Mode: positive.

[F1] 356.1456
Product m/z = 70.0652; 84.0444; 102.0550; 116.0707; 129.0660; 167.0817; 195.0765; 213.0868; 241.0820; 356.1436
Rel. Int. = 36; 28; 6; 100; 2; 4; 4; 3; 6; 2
C15H22N3O7+; most likely C15H21N3O7 as [M+H]+. No structure assigned. Confidence 0.73. Eluted at 3.0 min.
Annotated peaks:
70.0652 C4H8N+
84.0444 C4H6NO+
102.0550 C4H8NO2+
116.0707 C5H10NO2+
167.0817 C8H11N2O2+
241.0820 C10H13N2O5+
356.1436 C15H22N3O7+ (precursor)
Chance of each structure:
Glu-Glu-Pro, NC(CCC(=O)O)C(=O)NC(CCC(=O)O)C(=O)N1CCCC1C(=O)O as [M+H-H2O]+, p=0.18
O=C(O)CCC(NC(=O)C1CCC(=O)N1)C(=O)N1CCCC1C(=O)O as [M+H]+ (in silico), p=0.13
not listed, p=0.69

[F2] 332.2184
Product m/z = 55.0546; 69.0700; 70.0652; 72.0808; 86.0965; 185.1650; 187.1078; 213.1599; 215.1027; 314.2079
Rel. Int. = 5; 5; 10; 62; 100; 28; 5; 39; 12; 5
C15H30N3O5+; most likely C15H29N3O5 as [M+H]+. No structure assigned. Likely class: Polypeptides. Confidence 0.96. Eluted at 3.1 min.
Annotated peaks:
55.0546 C4H7+
69.0700 C5H9+
70.0652 C4H8N+
72.0808 C4H10N+
86.0965 C5H12N+
185.1650 C10H21N2O+
187.1078 C8H15N2O3+
213.1599 C11H21N2O2+
215.1027 C9H15N2O4+
314.2079 C15H28N3O4+
Chance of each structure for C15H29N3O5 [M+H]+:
Ile-Ile-Ser, CCC(C)C(N)C(=O)NC(C(=O)NC(CO)C(=O)O)C(C)CC, p=0.09
Ile-Leu-Ser, CCC(C)C(N)C(=O)NC(CC(C)C)C(=O)NC(CO)C(=O)O, p=0.08
Leu-Ile-Ser, CCC(C)C(NC(=O)C(N)CC(C)C)C(=O)NC(CO)C(=O)O, p=0.07
Leu-Leu-Ser, CC(C)CC(N)C(=O)NC(CC(C)C)C(=O)NC(CO)C(=O)O, p=0.05
not listed, p=0.71

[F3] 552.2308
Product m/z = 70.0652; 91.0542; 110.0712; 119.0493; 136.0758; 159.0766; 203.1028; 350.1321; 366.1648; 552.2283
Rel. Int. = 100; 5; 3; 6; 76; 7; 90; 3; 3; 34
[M+H]+ of C24H33N5O10; a weak lead is CC(NC(=O)C(N)CC(=O)O)C(=O)NC(Cc1ccc(O)cc1)C(=O)N1CCCC1C(=O)NC(CO)C(=O)O or something close to it. Confidence 0.52. Eluted at 3.1 min.
Annotated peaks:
70.0652 C4H8N+
91.0542 C7H7+
119.0493 C8H7O+
136.0758 C8H10NO+
159.0766 C6H11N2O3+
203.1028 C8H15N2O4+
552.2283 C24H34N5O10+ (precursor)
Chance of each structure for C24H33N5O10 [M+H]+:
CC(NC(=O)C(N)CC(=O)O)C(=O)NC(Cc1ccc(O)cc1)C(=O)N1CCCC1C(=O)NC(CO)C(=O)O, p=0.24
NCC(=O)NC(CCC(=O)O)C(=O)NC(Cc1ccc(O)cc1)C(=O)N1CCCC1C(=O)NC(CO)C(=O)O (in silico), p=0.03
not listed, p=0.73

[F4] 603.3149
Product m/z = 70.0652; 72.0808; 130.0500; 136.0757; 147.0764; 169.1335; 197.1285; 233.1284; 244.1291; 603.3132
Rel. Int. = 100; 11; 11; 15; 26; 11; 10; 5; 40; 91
[M+H]+ of C29H42N6O8; probably CC(C)C(N)C(=O)N1CCCC1C(=O)NC(Cc1ccc(O)cc1)C(=O)N1CCCC1C(=O)NC(CCC(N)=O)C(=O)O or a near isomer. Likely class: Polypeptides. Confidence 0.77. Eluted at 3.2 min.
Annotated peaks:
70.0652 C4H8N+
72.0808 C4H10N+
130.0500 C5H8NO3+
136.0757 C8H10NO+
147.0764 C5H11N2O3+
169.1335 C9H17N2O+
197.1285 C10H17N2O2+
233.1284 C13H17N2O2+
244.1291 C10H18N3O4+
603.3132 C29H43N6O8+ (precursor)
Chance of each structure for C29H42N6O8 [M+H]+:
CC(C)C(N)C(=O)N1CCCC1C(=O)NC(Cc1ccc(O)cc1)C(=O)N1CCCC1C(=O)NC(CCC(N)=O)C(=O)O, p=0.77
not listed, p=0.23

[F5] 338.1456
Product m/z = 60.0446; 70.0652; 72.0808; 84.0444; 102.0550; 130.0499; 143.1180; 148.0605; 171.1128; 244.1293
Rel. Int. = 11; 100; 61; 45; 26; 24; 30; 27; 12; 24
Candidate ion formulas, none certain: C14H20N5O5+, score 0.64. The first would be C14H19N5O5 as [M+H]+. Assuming C14H20N5O5+: fragment formulas: 244.1293 C10H18N3O4+, 171.1128 C8H15N2O2+, 148.0605 C5H10NO4+, 143.1180 C7H15N2O+, 130.0499 C5H8NO3+, 102.0550 C4H8NO2+, 84.0444 C4H6NO+, 72.0808 C4H10N+, 70.0652 C4H8N+, 60.0446 C2H6NO+. Eluted at 3.2 min.

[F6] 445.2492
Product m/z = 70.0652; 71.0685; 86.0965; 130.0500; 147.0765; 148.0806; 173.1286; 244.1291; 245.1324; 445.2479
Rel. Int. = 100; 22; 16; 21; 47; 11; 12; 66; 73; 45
Best ion formula, uncertain: C19H34N5O7+. What was isolated is the M+1 isotope of that ion. Confidence 0.65. Eluted at 3.2 min.

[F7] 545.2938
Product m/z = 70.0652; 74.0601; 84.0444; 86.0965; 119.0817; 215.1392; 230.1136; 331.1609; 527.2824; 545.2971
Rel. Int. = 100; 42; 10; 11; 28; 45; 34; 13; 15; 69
Neutral losses: H2O to 527.2824. Candidate ion formulas, none certain: C23H41N6O9+, score 0.67. The first would be C23H40N6O9 as [M+H]+. Assuming C23H41N6O9+: fragments: 527.2824 C23H39N6O8+, 331.1609 C13H23N4O6+, 230.1136 C9H16N3O4+, 215.1392 C10H19N2O3+, 119.0817 C4H11N2O2+, 86.0965 C5H12N+, 84.0444 C4H6NO+, 74.0601 C3H8NO+, 70.0652 C4H8N+. Eluted at 3.2 min.

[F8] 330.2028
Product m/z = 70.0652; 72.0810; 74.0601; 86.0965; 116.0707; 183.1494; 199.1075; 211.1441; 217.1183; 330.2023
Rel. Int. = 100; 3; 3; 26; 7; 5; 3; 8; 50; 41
[M+H]+ of C15H27N3O5; a weak lead is Ile-Pro-Thr, CCC(C)C(N)C(=O)N1CCCC1C(=O)NC(C(=O)O)C(C)O or something close to it. Likely class: Carboxylic acids and derivatives. Confidence 0.62. Eluted at 3.2 min.
Annotated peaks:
70.0652 C4H8N+
86.0965 C5H12N+
116.0707 C5H10NO2+
183.1494 C10H19N2O+
211.1441 C11H19N2O2+
217.1183 C9H17N2O4+
330.2023 C15H28N3O5+ (precursor)
Chance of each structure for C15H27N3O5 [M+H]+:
Ile-Pro-Thr, CCC(C)C(N)C(=O)N1CCCC1C(=O)NC(C(=O)O)C(C)O, p=0.62
Leu-Pro-Thr, CC(C)CC(N)C(=O)N1CCCC1C(=O)NC(C(=O)O)C(C)O, p=0.12
not listed, p=0.26

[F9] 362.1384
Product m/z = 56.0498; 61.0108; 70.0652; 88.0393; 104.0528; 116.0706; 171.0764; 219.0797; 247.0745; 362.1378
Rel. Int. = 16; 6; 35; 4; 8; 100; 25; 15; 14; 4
[M+H]+ of C14H23N3O6S; a weak lead is Asp-Met-Pro, CSCCC(NC(=O)C(N)CC(=O)O)C(=O)N1CCCC1C(=O)O or something close to it. Likely class: Carboxylic acids and derivatives. Confidence 0.52. Eluted at 3.2 min.
Annotated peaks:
56.0498 C3H6N+
61.0108 C2H5S+
70.0652 C4H8N+
88.0393 C3H6NO2+
104.0528 C4H10NS+
116.0706 C5H10NO2+
171.0764 C7H11N2O3+
219.0797 C8H15N2O3S+
247.0745 C9H15N2O4S+
362.1378 C14H24N3O6S+ (precursor)
Chance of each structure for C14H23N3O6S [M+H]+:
Asp-Met-Pro, CSCCC(NC(=O)C(N)CC(=O)O)C(=O)N1CCCC1C(=O)O, p=0.41
Met-Asp-Pro, CSCCC(N)C(=O)NC(CC(=O)O)C(=O)N1CCCC1C(=O)O, p=0.04
not listed, p=0.55

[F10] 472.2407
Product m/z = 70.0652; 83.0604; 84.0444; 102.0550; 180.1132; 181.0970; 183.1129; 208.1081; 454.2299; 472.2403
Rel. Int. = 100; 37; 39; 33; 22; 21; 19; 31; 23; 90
C20H34N5O8+; most likely C20H33N5O8 as [M+H]+. No structure assigned. Confidence 0.87. Eluted at 3.2 min.
Annotated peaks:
70.0652 C4H8N+
83.0604 C4H7N2+
84.0444 C4H6NO+
102.0550 C4H8NO2+
180.1132 C9H14N3O+
181.0970 C9H13N2O2+
183.1129 C9H15N2O2+
208.1081 C10H14N3O2+
454.2299 C20H32N5O7+
472.2403 C20H34N5O8+ (precursor)
Chance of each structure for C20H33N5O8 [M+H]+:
CC(C)C(NC(=O)C(CCC(=O)O)NC(=O)C1CCCN1C(=O)C(N)CCC(N)=O)C(=O)O (in silico), p=0.08
CC(C)C(NC(=O)C(CCC(=O)O)NC(=O)C(CCC(N)=O)NC(=O)C1CCCN1)C(=O)O (in silico), p=0.03
not listed, p=0.89

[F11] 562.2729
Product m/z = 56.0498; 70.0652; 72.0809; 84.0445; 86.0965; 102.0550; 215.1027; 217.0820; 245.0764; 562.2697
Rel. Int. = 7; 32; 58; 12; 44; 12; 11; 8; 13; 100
Best ion formula, uncertain: C23H40N5O11+. This scan alone may not settle the call. Confidence 0.71. Eluted at 3.3 min.
Annotated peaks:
56.0498 C3H6N+
70.0652 C4H8N+
72.0809 C4H10N+
84.0445 C4H6NO+
86.0965 C5H12N+
102.0550 C4H8NO2+
215.1027 C9H15N2O4+
217.0820 C8H13N2O5+
245.0764 C9H13N2O6+
562.2697 C23H40N5O11+ (precursor)

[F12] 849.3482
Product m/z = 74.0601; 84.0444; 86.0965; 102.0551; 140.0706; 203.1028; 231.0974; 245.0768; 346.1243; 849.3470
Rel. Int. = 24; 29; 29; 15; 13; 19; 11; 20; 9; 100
By mass alone: 140.0706 C7H10NO2+, 102.0551 C4H8NO2+, 86.0965 C5H12N+, 84.0444 C4H6NO+, 74.0601 C3H8NO+. Eluted at 3.3 min.

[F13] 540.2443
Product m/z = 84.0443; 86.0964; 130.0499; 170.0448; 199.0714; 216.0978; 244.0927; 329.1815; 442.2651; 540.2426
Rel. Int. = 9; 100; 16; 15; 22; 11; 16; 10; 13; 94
C20H39N5O10P+; most likely C20H38N5O10P as [M+H]+. No structure assigned. Confidence 0.82. Eluted at 3.3 min.
Annotated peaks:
84.0443 C4H6NO+
86.0964 C5H12N+
130.0499 C5H8NO3+
170.0448 C7H8NO4+
199.0714 C8H11N2O4+
216.0978 C8H14N3O4+
244.0927 C9H14N3O5+
442.2651 C20H36N5O6+
540.2426 C20H39N5O10P+ (precursor)

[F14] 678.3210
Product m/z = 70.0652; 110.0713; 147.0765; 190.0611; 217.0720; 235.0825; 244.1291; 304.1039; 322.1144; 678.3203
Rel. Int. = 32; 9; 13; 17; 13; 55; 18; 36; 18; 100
Best ion formula, uncertain: C29H44N9O10+. Confidence 0.85. Eluted at 3.3 min.
Annotated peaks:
70.0652 C4H8N+
110.0713 C5H8N3+
147.0765 C5H11N2O3+
190.0611 C9H8N3O2+
217.0720 C10H9N4O2+
235.0825 C10H11N4O3+
244.1291 C10H18N3O4+
678.3203 C29H44N9O10+ (precursor)

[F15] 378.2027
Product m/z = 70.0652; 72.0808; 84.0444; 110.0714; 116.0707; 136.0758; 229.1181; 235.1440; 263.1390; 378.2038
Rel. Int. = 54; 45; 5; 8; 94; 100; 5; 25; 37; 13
[M+H]+ of C19H27N3O5; a weak lead is Tyr-Val-Pro, CC(C)C(NC(=O)C(N)Cc1ccc(O)cc1)C(=O)N1CCCC1C(=O)O or something close to it. Likely class: Carboxylic acids and derivatives. Confidence 0.52. Eluted at 3.4 min.
Annotated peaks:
70.0652 C4H8N+
72.0808 C4H10N+
84.0444 C4H6NO+
110.0714 C5H8N3+
116.0707 C5H10NO2+
136.0758 C8H10NO+
229.1181 C10H17N2O4+
235.1440 C13H19N2O2+
263.1390 C14H19N2O3+
378.2038 C19H28N3O5+ (precursor)
Chance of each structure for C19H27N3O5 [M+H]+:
Val-Tyr-Pro, CC(C)C(N)C(=O)NC(Cc1ccc(O)cc1)C(=O)N1CCCC1C(=O)O, p=0.27
Tyr-Val-Pro, CC(C)C(NC(=O)C(N)Cc1ccc(O)cc1)C(=O)N1CCCC1C(=O)O, p=0.20
not listed, p=0.53

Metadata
Organism: Pseudomonas aeruginosa
Instrument: Q Exactive
Material: culture
Medium: Lysogeny Broth (LB)
Health: cystic fibrosis clinical isolate
Strain: isolate VVP3
Extract: ethanol
Title: P aeruginosa specialized metabolome
Repository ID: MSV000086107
